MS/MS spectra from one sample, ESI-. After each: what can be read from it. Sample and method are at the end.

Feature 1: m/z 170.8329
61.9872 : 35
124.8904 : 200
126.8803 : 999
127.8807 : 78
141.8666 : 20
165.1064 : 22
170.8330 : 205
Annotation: Reads as inorganic or metal-containing ion. The spectrum may be mixed. Elutes at 462 s. CE 30.

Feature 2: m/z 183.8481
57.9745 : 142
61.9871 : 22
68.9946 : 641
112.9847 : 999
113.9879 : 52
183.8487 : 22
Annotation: Reads as inorganic or metal-containing ion. Elutes at 463 s. CE 30.

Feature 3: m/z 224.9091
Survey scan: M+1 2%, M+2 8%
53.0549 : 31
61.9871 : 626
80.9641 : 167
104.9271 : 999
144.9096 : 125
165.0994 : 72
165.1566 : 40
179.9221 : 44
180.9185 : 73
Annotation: Reads as inorganic or metal-containing ion. Elutes at 463 s. CE 30.

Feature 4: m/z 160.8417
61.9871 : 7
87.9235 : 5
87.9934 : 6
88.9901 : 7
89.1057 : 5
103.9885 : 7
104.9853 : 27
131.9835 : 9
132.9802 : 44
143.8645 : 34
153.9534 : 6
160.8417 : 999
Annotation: Reads as inorganic or metal-containing ion. Elutes at 463 s. CE 30.

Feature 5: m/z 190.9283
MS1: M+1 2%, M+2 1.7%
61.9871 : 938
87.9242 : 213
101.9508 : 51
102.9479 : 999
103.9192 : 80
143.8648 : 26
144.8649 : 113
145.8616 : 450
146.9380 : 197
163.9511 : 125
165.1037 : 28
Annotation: Reads as inorganic or metal-containing ion. Elutes at 464 s. CE 30.

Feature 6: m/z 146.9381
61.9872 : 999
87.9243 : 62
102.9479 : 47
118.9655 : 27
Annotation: Reads as inorganic or metal-containing ion. A better scan would help confirm this. The spectrum may be mixed. Elutes at 464 s. CE 30.

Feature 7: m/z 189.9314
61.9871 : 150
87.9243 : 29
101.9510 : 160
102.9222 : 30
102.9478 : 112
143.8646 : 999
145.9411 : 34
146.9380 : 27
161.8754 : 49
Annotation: Reads as inorganic or metal-containing ion. The spectrum may be mixed. Elutes at 464 s. CE 30.

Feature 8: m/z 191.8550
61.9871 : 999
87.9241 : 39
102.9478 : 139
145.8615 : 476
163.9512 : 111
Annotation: Reads as inorganic or metal-containing ion. The spectrum may be mixed. Elutes at 464 s. CE 30.

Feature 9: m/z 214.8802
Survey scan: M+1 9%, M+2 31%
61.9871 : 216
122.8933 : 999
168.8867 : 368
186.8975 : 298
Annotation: Reads as inorganic or metal-containing ion. Elutes at 465 s. CE 30.

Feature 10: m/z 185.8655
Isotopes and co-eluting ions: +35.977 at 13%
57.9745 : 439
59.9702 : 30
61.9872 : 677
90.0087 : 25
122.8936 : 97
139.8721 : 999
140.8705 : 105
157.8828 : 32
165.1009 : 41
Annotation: Reads as inorganic or metal-containing ion. Elutes at 465 s. CE 30.

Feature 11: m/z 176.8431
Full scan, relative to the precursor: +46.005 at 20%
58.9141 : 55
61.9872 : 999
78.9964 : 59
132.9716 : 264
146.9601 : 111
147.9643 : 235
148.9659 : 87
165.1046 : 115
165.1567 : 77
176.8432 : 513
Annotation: Reads as inorganic or metal-containing ion. Elutes at 465 s. CE 30.

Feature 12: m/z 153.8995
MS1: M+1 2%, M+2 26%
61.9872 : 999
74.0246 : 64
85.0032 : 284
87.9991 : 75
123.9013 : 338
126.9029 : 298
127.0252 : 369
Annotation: Reads as inorganic or metal-containing ion. Elutes at 466 s. CE 30.

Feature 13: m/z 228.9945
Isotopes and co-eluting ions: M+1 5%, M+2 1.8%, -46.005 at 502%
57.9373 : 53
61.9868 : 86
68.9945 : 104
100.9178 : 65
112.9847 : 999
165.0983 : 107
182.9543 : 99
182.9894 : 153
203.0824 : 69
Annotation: The ion is C4H3F6O4-. Elutes at 466 s. CE 30.

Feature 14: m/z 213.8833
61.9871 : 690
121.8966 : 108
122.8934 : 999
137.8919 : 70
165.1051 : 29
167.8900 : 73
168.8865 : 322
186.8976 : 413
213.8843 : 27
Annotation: Reads as inorganic or metal-containing ion. Elutes at 466 s. CE 30.

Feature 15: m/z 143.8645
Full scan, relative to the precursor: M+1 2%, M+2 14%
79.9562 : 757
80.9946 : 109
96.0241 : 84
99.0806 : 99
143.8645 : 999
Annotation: Reads as inorganic or metal-containing ion. A better scan would help confirm this. Elutes at 466 s. CE 30.

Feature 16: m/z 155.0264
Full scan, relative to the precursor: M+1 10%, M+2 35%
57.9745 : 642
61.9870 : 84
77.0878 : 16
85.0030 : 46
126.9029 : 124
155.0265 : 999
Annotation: Reads as inorganic or metal-containing ion. Elutes at 466 s. CE 30.

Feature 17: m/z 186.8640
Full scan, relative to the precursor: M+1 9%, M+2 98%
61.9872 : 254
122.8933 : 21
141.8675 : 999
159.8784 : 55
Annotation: Reads as inorganic or metal-containing ion. Elutes at 467 s. CE 30.

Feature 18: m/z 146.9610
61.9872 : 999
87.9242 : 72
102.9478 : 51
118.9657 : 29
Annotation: Reads as inorganic or metal-containing ion. The spectrum may be mixed. Elutes at 467 s. CE 30.

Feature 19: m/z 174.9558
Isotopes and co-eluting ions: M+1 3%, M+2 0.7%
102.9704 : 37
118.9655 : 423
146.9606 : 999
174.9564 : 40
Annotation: Reads as inorganic or metal-containing ion. Elutes at 467 s. CE 30.

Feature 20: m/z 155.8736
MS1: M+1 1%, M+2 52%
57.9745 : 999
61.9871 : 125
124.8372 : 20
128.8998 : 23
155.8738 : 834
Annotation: Reads as inorganic or metal-containing ion. Elutes at 468 s. CE 30.

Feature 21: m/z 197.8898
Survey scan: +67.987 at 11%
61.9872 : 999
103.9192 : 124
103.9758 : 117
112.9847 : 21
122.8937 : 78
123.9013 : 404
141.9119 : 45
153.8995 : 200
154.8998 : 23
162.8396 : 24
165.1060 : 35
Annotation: Reads as inorganic or metal-containing ion. Elutes at 468 s. CE 30.

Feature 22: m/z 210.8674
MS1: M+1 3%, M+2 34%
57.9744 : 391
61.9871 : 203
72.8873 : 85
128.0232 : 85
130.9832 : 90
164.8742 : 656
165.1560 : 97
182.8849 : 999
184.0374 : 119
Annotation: Reads as inorganic or metal-containing ion. Elutes at 468 s. CE 30.

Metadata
Source: Homo sapiens
Acquired on: Thermo Q Exactive Orbitrap
Run details: material: cultured cells; time: 24 h; strain: T24 bladder cancer cell line; method: negative mode, reversed phase; sample source: T24 cells; chromatography: Reversed phase; Acquity UPLC HSS T3 (150 x 2.1mm,1.8um)
Dataset: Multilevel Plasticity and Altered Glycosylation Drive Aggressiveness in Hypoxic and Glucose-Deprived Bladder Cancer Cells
